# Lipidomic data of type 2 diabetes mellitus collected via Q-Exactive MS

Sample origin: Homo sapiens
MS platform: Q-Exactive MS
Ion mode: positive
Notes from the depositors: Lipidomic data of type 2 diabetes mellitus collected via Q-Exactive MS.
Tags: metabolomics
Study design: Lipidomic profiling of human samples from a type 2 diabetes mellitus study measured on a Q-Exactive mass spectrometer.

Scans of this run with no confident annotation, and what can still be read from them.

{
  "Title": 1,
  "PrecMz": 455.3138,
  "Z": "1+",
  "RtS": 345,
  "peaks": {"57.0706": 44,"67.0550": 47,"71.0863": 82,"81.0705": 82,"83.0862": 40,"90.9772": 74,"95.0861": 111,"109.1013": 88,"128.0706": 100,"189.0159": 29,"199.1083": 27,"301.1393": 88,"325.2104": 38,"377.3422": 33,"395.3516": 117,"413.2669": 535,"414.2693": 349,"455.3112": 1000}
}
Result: Fragments with one fitting formula: 109.1013 C8H13+, 95.0861 C7H11+, 83.0862 C6H11+, 81.0705 C6H9+, 71.0863 C5H11+, 67.0550 C5H7+, 57.0706 C4H9+.

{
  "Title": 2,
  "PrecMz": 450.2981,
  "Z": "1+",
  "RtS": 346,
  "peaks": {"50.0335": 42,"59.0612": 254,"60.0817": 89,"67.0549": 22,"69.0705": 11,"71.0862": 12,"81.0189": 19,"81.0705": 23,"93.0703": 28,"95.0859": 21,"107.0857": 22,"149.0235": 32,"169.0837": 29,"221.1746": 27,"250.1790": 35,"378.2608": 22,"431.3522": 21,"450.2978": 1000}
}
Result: The ion is C27H41NNaO3+. This ion alone may not settle the call.

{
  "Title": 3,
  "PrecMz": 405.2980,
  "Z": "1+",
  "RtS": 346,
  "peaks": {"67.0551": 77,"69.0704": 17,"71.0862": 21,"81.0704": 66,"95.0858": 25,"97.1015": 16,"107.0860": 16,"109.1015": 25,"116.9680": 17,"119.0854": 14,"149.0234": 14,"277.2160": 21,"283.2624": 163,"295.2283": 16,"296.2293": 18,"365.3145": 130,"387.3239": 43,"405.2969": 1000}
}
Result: Fragments with one fitting formula: 109.1015 C8H13+, 107.0860 C8H11+, 97.1015 C7H13+, 95.0858 C7H11+, 81.0704 C6H9+, 71.0862 C5H11+, 69.0704 C5H9+.

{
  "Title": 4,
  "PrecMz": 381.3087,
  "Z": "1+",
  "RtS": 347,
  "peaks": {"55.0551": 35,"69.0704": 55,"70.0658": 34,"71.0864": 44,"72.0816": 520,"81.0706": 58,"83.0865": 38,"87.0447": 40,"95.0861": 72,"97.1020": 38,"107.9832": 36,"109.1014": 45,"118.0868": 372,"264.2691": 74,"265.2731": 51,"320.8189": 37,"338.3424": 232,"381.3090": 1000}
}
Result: Fragments with one fitting formula: 118.0868 C5H12NO2+, 109.1014 C8H13+, 97.1020 C7H13+, 95.0861 C7H11+, 87.0447 C4H7O2+, 81.0706 C6H9+, 72.0816 C4H10N+, 70.0658 C4H8N+, 69.0704 C5H9+.

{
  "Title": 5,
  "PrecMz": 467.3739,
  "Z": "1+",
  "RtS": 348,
  "peaks": {"57.0707": [389, "C4H9+"],"67.0550": [557, "C5H7+"],"69.0706": [745, "C5H9+"],"71.0862": [411, "C5H11+"],"81.0704": [971, "C6H9+"],"83.0861": [445, "C6H11+"],"93.0703": [461, "C7H9+"],"95.0861": [856, "C7H11+"],"97.1016": [434, "C7H13+"],"107.0859": [488, "C8H11+"],"109.1015": [531, "C8H13+"],"121.1015": [432, "C9H13+"],"294.3152": 637,"389.3419": [573, "C26H45O2+ loss of C2H6O3"],"403.3572": 453,"413.3412": 825,"431.3518": 1000,"449.3635": [726, "C28H49O4+ loss of H2O"]}
}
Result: The ion is C28H51O5+. Confidence 0.91.

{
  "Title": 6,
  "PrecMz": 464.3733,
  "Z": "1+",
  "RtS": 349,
  "peaks": {"67.0550": [272, "C5H7+"],"79.0549": [228, "C6H7+"],"81.0707": [414, "C6H9+"],"93.0704": [727, "C7H9+"],"95.0860": [355, "C7H11+"],"107.0860": [465, "C8H11+"],"109.1014": [190, "C8H13+"],"119.0857": [208, "C9H11+"],"121.1012": [246, "C9H13+"],"135.0804": [268, "C9H11O+"],"149.0955": 280,"163.1480": [508, "C12H19+"],"187.1480": [260, "C14H19+"],"205.1589": [441, "C14H21O+"],"223.1691": 1000,"411.3257": 202,"429.3360": 217,"447.3445": 390}
}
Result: Best ion formula, uncertain: C28H50NO4+. Confidence 0.50.

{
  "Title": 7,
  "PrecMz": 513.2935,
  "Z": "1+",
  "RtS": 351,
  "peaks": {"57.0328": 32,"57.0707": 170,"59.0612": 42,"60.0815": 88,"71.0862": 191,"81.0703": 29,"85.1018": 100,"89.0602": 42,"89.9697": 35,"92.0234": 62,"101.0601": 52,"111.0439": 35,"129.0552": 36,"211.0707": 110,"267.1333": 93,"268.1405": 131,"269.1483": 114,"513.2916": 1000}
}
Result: Fragments with one fitting formula: 129.0552 C6H9O3+, 101.0601 C5H9O2+, 89.0602 C4H9O2+, 85.1018 C6H13+, 81.0703 C6H9+, 71.0862 C5H11+, 60.0815 C3H10N+, 59.0612 C2H7N2+, 57.0707 C4H9+. Commonly read as 89.0602 (polyethylene glycol unit), though other structures fit.

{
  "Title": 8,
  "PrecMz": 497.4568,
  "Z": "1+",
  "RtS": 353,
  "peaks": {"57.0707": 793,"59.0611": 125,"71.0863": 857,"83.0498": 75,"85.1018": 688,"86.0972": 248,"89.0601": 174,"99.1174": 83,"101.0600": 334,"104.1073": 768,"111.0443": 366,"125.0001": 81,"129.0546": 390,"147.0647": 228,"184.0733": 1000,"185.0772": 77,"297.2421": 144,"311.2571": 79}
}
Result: Fragments with one fitting formula: 129.0546 C6H9O3+, 111.0443 C6H7O2+, 104.1073 C5H14NO+, 101.0600 C5H9O2+, 99.1174 C7H15+, 89.0601 C4H9O2+, 86.0972 C5H12N+, 85.1018 C6H13+, 83.0498 C5H7O+, 71.0863 C5H11+, 59.0611 C2H7N2+. Commonly read as 104.1073 (choline), 89.0601 (polyethylene glycol unit), though other structures fit.

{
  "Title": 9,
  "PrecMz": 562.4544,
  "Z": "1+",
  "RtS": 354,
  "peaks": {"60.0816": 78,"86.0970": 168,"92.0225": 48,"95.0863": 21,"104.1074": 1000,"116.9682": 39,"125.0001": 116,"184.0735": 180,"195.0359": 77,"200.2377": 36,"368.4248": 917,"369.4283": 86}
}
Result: Fragments with one fitting formula: 104.1074 C5H14NO+, 86.0970 C5H12N+. Commonly read as 104.1074 (choline), though other structures fit.

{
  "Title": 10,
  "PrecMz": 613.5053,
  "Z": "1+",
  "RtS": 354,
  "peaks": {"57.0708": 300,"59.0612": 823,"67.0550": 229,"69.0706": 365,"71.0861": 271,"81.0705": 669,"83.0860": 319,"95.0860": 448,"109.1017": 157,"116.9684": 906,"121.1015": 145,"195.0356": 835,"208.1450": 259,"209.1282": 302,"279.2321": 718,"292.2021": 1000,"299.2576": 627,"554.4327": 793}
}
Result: Neutral losses: C3H9N to 554.4327. Fragments with one fitting formula: 121.1015 C9H13+, 109.1017 C8H13+, 95.0860 C7H11+, 83.0860 C6H11+, 81.0705 C6H9+, 71.0861 C5H11+, 69.0706 C5H9+, 67.0550 C5H7+.

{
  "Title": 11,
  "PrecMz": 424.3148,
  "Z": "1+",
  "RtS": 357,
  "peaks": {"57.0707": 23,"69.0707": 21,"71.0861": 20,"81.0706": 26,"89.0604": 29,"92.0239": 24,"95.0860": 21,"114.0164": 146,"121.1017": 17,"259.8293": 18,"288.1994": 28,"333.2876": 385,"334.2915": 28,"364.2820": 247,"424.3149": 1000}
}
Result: Fragments with one fitting formula: 95.0860 C7H11+, 89.0604 C4H9O2+, 81.0706 C6H9+, 71.0861 C5H11+, 69.0707 C5H9+, 57.0707 C4H9+.

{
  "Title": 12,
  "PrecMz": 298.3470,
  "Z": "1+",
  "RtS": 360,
  "peaks": {"55.0549": [12, "C4H7+"],"57.0707": [153, "C4H9+"],"60.0452": 10,"69.0704": [64, "C5H9+"],"71.0862": [138, "C5H11+"],"81.0705": 18,"83.0860": [44, "C6H11+"],"85.1019": [88, "C6H13+"],"95.0859": 56,"97.1016": [41, "C7H13+"],"109.1017": 14,"217.0181": 17,"254.2839": 171,"255.2867": 61,"263.2344": 13,"274.9673": 53,"277.3241": 12,"298.3465": [1000, "C20H44N+ precursor"]}
}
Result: The ion is C20H44N+. Confidence 0.96.

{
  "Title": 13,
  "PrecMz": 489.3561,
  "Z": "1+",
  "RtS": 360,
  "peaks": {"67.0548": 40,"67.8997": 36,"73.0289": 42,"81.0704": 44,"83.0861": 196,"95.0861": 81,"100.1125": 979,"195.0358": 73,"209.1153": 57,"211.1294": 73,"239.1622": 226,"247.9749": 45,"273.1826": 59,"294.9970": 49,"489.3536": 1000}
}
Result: Fragments with one fitting formula: 100.1125 C6H14N+, 95.0861 C7H11+, 83.0861 C6H11+.

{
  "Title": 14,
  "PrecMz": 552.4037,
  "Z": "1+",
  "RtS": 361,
  "peaks": {"59.0611": 33,"60.0816": [54, "C3H10N+"],"81.0704": 24,"86.0970": [165, "C5H12N+"],"95.0859": 23,"97.0764": 29,"124.9998": [89, "C2H6O4P+"],"142.9386": 482,"184.0733": [1000, "C5H15NO4P+"],"511.2809": 49,"552.4022": [143, "C28H59NO7P+ precursor"]}
}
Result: Probably PC O-20:0, C28H58NO7P, as [M+H]+. Confidence 0.80.

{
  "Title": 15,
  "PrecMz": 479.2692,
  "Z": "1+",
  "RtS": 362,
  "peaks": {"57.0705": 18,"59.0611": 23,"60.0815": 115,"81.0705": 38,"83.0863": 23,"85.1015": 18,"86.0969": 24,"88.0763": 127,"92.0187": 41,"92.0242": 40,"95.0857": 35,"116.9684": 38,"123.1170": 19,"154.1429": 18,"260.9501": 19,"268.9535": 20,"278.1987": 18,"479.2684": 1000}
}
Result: Fragments with one fitting formula: 123.1170 C9H15+, 95.0857 C7H11+, 92.0242 C4H2N3+, 88.0763 C4H10NO+, 86.0969 C5H12N+, 85.1015 C6H13+, 83.0863 C6H11+, 81.0705 C6H9+, 60.0815 C3H10N+, 59.0611 C2H7N2+, 57.0705 C4H9+. Commonly read as 86.0969 (leucine or isoleucine immonium), though other structures fit.

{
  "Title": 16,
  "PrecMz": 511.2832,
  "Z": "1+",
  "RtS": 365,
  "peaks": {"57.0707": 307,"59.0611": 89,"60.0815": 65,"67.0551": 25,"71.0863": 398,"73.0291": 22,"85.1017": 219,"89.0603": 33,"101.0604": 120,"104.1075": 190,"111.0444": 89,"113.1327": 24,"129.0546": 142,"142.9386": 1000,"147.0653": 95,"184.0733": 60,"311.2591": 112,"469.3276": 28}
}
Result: Fragments with one fitting formula: 129.0546 C6H9O3+, 111.0444 C6H7O2+, 104.1075 C5H14NO+, 101.0604 C5H9O2+, 85.1017 C6H13+, 71.0863 C5H11+, 60.0815 C3H10N+, 59.0611 C2H7N2+. Commonly read as 104.1075 (choline), though other structures fit.

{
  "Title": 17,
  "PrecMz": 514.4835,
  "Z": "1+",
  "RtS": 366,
  "peaks": {"57.0708": [641, "C4H9+"],"59.0613": 1000,"71.0863": [823, "C5H11+"],"81.0705": [73, "C6H9+"],"83.0863": [76, "C6H11+"],"85.1019": [486, "C6H13+"],"92.0227": 337,"95.0860": [260, "C7H11+"],"99.1176": [71, "C7H15+"],"101.0603": [406, "C5H9O2+"],"111.0444": [434, "C6H7O2+"],"129.0548": [385, "C6H9O3+"],"147.0651": [109, "C6H11O4+"],"293.2093": 73,"297.2447": 192,"311.2571": 246,"345.6743": 85,"497.4544": 262}
}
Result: Ion C31H64NO4+, likely [M+NH4]+ of C31H60O4; structure open. Confidence 0.95.
Structure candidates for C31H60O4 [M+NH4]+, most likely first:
  11% 1-O-dodecyl 6-O-tridecyl hexanedioate, CCCCCCCCCCCCCOC(=O)CCCCC(=O)OCCCCCCCCCCCC
  4% CC(C)CCCCCCCCCCOC(=O)CCCCC(=O)OCCCCCCCCCC(C)C (in silico)
  85% not listed

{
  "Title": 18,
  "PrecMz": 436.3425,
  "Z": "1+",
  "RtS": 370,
  "peaks": {"57.0706": [100, "C4H9+"],"67.0549": 38,"71.0863": [157, "C5H11+"],"73.0289": [63, "C3H5O2+"],"81.0704": 29,"84.0814": 24,"89.0604": 62,"92.0193": 37,"92.0243": 34,"95.0859": 33,"109.1015": 40,"123.1167": 31,"149.0234": [1000, "C8H5O3+"],"167.0341": [150, "C8H7O4+"],"279.1588": 33,"391.2862": 26,"391.3403": 24,"399.3270": 59}
}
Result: Ion C26H46NO4+, likely [M+NH4]+ of C26H42O4; structure open. Class: Benzene and substituted derivatives. Confidence 0.89.
Structure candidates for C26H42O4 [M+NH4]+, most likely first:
  11% Dinonyl phthalate, CCCCCCCCCOC(=O)c1ccccc1C(=O)OCCCCCCCCC
  5% Octyl decyl phthalate, CCCCCCCCCCOC(=O)c1ccccc1C(=O)OCCCCCCCC
  4% 1-O-heptyl 2-O-undecyl benzene-1,2-dicarboxylate, CCCCCCCCCCCOC(=O)c1ccccc1C(=O)OCCCCCCC
  3% bis(2-ethylheptyl) benzene-1,2-dicarboxylate, CCCCCC(CC)COC(=O)c1ccccc1C(=O)OCC(CC)CCCCC
  77% not listed

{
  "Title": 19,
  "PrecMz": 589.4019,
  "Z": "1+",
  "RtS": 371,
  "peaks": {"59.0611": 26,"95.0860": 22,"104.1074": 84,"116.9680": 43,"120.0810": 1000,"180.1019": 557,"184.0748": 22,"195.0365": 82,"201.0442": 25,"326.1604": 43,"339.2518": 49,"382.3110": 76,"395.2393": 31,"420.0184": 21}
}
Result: Fragments with one fitting formula: 120.0810 C8H10N+, 104.1074 C5H14NO+. Commonly read as 120.0810 (phenylalanine immonium), though other structures fit.

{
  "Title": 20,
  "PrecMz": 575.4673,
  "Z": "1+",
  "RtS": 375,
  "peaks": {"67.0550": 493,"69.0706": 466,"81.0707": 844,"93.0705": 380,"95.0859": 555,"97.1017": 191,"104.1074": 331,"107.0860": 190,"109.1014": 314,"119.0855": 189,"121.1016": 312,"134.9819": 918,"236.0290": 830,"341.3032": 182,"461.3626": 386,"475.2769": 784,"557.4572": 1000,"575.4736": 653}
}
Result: Fragments with one fitting formula: 121.1016 C9H13+, 119.0855 C9H11+, 109.1014 C8H13+, 107.0860 C8H11+, 104.1074 C5H14NO+, 97.1017 C7H13+, 95.0859 C7H11+, 93.0705 C7H9+, 81.0707 C6H9+, 69.0706 C5H9+, 67.0550 C5H7+. Commonly read as 104.1074 (choline), though other structures fit.

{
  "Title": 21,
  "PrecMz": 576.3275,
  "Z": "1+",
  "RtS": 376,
  "peaks": {"57.0706": [52, "C4H9+"],"67.0550": [185, "C5H7+"],"69.0707": [109, "C5H9+"],"71.0862": [132, "C5H11+"],"81.0707": [266, "C6H9+"],"83.0861": [50, "C6H11+"],"85.1016": [108, "C6H13+"],"93.0703": [60, "C7H9+"],"95.0859": [230, "C7H11+"],"107.0857": [114, "C8H11+"],"109.1016": [138, "C8H13+"],"134.9819": [720, "CH5NaO4P+"],"236.0294": [795, "C5H12NNaO6P+"],"341.3063": [195, "C21H41O3+"],"475.2815": [542, "C22H45NaO7P+ loss of C4H7NO2"],"557.4539": 164,"558.4587": 51,"576.3284": [1000, "C26H52NNaO9P+ precursor"]}
}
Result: Ion C26H52NNaO9P+, likely [M+Na]+ of C26H52NO9P; structure open. Confidence 0.72.

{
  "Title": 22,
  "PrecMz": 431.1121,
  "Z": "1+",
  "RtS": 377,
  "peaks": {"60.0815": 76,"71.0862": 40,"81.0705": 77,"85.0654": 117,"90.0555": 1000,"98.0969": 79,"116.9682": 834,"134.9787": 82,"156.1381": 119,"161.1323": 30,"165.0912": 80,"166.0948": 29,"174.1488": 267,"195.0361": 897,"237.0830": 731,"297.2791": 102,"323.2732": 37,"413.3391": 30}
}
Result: Fragments with one fitting formula: 98.0969 C6H12N+, 90.0555 C3H8NO2+, 85.0654 C5H9O+, 81.0705 C6H9+, 60.0815 C3H10N+.

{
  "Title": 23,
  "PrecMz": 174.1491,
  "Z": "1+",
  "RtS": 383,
  "peaks": {"58.0660": [109, "C3H8N+ loss of C6H12O2"],"86.0067": 21,"88.0221": 360,"92.0225": 66,"98.0969": [1000, "C6H12N+ loss of C3H8O2"],"99.1004": 20,"114.9527": 53,"130.0323": 317,"132.0808": 29,"156.1383": [1000, "C9H18NO+ loss of H2O"],"157.1422": 48,"174.1493": [21, "C9H20NO2+ precursor"]}
}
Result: The ion is C9H20NO2+. Confidence 1.00.
Structure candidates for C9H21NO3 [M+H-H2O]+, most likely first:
  30% Triisopropanolamine, CC(O)CN(CC(C)O)CC(C)O
  70% not listed

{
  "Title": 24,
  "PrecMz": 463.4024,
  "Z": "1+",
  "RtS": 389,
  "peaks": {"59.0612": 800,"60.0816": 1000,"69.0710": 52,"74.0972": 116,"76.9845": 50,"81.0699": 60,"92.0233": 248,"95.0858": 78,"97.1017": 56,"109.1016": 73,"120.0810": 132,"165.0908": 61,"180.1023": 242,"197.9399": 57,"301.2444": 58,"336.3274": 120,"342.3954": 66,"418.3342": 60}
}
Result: Fragments with one fitting formula: 120.0810 C8H10N+, 109.1016 C8H13+, 97.1017 C7H13+, 95.0858 C7H11+, 81.0699 C6H9+, 74.0972 C4H12N+.

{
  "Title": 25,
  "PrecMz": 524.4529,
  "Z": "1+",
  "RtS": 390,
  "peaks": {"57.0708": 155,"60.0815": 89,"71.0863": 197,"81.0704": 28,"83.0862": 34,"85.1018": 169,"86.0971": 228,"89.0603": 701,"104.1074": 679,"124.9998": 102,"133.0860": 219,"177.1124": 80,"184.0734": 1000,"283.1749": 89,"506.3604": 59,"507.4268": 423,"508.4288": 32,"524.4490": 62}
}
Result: Fragments with one fitting formula: 133.0860 C6H13O3+, 104.1074 C5H14NO+, 89.0603 C4H9O2+, 86.0971 C5H12N+, 85.1018 C6H13+, 71.0863 C5H11+, 60.0815 C3H10N+. Commonly read as 133.0860 (polyethylene glycol unit), 104.1074 (choline), 89.0603 (polyethylene glycol unit), though other structures fit.
